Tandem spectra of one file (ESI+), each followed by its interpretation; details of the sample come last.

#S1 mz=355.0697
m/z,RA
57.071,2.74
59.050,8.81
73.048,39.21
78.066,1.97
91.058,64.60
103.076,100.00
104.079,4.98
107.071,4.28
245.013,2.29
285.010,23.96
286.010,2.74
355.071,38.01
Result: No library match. Formula: undetermined. Low-mass fragments fit 103.076 C5H11O2+, 59.050 C3H7O+. Retention time: 1.2 min.

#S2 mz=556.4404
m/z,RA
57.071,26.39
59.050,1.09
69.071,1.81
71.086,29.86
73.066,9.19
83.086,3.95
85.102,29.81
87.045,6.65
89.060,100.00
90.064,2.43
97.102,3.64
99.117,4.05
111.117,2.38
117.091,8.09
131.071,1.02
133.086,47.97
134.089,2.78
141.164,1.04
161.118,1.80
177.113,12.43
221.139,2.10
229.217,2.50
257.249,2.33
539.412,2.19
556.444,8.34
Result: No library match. Formula: undetermined. Low-mass fragments fit 89.060 C4H9O2+, 87.045 C4H7O2+, 85.102 C6H13+, 73.066 C4H9O+, 71.086 C5H11+, 57.071 C4H9+. Commonly read as 89.060 (polyethylene glycol unit), though other structures fit. Retention time: 1.4 min.

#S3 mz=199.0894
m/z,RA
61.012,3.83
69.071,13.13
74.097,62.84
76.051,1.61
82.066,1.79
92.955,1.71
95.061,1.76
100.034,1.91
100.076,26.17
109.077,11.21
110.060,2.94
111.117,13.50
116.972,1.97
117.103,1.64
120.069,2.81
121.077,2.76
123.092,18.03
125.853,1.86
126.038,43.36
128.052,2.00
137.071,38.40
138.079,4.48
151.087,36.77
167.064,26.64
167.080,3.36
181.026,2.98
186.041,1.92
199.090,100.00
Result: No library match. Formula: undetermined. Low-mass fragments fit 123.092 C7H11N2+, 111.117 C8H15+, 109.077 C6H9N2+, 100.076 C5H10NO+, 74.097 C4H12N+, 69.071 C5H9+. Retention time: 2.0 min.

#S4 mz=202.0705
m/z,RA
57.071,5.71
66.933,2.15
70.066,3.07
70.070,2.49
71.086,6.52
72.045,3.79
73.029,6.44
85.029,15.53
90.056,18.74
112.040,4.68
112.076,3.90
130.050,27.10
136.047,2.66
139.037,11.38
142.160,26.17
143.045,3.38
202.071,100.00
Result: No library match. Formula: undetermined. Low-mass fragments fit 143.045 C5H7N2O3+, 130.050 C5H8NO3+, 112.076 C6H10NO+, 112.040 C5H6NO2+, 90.056 C3H8NO2+, 85.029 C4H5O2+, 73.029 C3H5O2+, 72.045 C3H6NO+, 71.086 C5H11+, 70.066 C4H8N+, 57.071 C4H9+. Retention time: 2.9 min.

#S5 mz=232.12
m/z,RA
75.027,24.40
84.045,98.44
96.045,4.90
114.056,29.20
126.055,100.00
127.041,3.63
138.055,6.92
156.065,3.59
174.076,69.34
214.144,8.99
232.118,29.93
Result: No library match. Formula: undetermined. Low-mass fragments fit 114.056 C5H8NO2+, 84.045 C4H6NO+. Commonly read as 84.045 (glutamate or glutamine fragment), though other structures fit. Retention time: 3.0 min.

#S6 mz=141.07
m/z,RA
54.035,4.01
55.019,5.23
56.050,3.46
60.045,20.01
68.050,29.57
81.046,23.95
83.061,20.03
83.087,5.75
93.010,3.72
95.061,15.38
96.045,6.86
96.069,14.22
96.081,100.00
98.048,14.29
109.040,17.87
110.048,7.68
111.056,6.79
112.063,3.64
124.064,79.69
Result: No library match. Formula: undetermined. Retention time: 3.2 min.

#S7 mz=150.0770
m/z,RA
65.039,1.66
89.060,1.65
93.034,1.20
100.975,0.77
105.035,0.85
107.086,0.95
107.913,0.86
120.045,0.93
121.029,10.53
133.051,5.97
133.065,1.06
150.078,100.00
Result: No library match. Formula: undetermined. Low-mass fragments fit 89.060 C4H9O2+. Commonly read as 89.060 (polyethylene glycol unit), though other structures fit. Retention time: 3.8 min.

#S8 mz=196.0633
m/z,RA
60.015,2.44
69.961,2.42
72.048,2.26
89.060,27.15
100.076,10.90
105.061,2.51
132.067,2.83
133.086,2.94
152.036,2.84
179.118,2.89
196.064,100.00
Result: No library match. Formula: undetermined. Low-mass fragments fit 132.067 C5H10NO3+, 89.060 C4H9O2+. Commonly read as 89.060 (polyethylene glycol unit), though other structures fit. Retention time: 5.4 min.

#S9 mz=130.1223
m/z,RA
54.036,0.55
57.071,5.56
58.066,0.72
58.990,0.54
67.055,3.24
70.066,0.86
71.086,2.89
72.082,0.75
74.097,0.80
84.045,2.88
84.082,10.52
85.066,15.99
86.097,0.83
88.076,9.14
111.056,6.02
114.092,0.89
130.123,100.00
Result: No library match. Formula: undetermined. Low-mass fragments fit 88.076 C4H10NO+, 86.097 C5H12N+, 85.066 C5H9O+, 84.082 C5H10N+, 74.097 C4H12N+, 71.086 C5H11+, 70.066 C4H8N+, 57.071 C4H9+. Commonly read as 84.082 (lysine or pipecolate immonium), though other structures fit. Retention time: 6.7 min.

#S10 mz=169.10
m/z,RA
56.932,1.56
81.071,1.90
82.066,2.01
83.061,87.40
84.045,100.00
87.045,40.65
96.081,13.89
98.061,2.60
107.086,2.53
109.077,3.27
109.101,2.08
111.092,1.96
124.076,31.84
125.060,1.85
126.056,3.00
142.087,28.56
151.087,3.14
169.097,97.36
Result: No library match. Formula: undetermined. Retention time: 6.7 min.

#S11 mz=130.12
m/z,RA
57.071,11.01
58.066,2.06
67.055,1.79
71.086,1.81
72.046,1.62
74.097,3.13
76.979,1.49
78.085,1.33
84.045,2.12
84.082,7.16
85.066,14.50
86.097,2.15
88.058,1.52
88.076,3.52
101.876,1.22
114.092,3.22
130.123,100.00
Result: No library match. Formula: undetermined. Low-mass fragments fit 86.097 C5H12N+. Retention time: 6.9 min.

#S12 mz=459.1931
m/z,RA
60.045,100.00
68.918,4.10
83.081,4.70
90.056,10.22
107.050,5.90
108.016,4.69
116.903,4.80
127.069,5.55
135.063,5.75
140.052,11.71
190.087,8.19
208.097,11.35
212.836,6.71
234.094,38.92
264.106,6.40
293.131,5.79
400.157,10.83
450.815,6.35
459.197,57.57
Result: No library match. Formula: undetermined. Low-mass fragments fit 107.050 C7H7O+, 90.056 C3H8NO2+, 60.045 C2H6NO+. Retention time: 8.3 min.

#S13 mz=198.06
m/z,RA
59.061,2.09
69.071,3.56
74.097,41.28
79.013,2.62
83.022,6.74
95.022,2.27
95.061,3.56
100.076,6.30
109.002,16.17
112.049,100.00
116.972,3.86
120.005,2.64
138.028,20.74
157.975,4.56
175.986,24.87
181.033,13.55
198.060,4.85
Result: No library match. Formula: undetermined. Low-mass fragments fit 100.076 C5H10NO+. Retention time: 8.3 min.

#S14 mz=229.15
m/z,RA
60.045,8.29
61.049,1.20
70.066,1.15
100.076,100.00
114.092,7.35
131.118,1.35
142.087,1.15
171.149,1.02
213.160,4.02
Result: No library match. Formula: undetermined. Retention time: 8.3 min.

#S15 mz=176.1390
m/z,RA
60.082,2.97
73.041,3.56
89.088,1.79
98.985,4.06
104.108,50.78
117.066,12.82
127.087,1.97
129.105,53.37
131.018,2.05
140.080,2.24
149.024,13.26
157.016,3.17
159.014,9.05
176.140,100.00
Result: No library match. Formula: undetermined. Low-mass fragments fit 117.066 C4H9N2O2+, 104.108 C5H14NO+, 73.041 C2H5N2O+, 60.082 C3H10N+. Commonly read as 104.108 (choline), though other structures fit. Retention time: 8.5 min.

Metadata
Species: Microbacterium_sp
Acquired on: Q Exactive
Preparation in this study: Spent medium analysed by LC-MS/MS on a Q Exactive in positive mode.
Strain: URHA0036
Material: spent medium
Method: Q Exactive, positive mode, LC-MS/MS
Treatment: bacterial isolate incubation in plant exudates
Dataset: Avena isolates exudates uptake
MassIVE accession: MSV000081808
